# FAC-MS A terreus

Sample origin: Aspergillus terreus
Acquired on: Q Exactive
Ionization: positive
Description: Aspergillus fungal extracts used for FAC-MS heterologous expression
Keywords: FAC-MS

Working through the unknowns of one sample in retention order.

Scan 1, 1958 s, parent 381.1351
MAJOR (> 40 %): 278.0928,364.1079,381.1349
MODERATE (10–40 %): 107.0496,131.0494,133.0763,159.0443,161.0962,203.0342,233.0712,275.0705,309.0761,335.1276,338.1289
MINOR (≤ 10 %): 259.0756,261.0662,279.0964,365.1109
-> Reads as calcium adduct ion (CaC16H25N2O6+).

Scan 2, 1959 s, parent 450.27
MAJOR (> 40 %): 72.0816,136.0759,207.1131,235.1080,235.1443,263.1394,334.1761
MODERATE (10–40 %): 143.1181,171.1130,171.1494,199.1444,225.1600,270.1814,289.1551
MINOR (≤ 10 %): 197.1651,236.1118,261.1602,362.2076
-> Small ions: 171.1494 C9H19N2O+, 171.1130 C8H15N2O2+, 143.1181 C7H15N2O+, 136.0759 C8H10NO+. No confident formula. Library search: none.

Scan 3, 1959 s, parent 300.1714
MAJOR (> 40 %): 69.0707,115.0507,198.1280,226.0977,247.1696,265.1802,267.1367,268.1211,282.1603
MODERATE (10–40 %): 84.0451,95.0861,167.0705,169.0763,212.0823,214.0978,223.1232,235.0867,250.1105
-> Reads as calcium adduct ion (CaC11H29N2O3Na+).
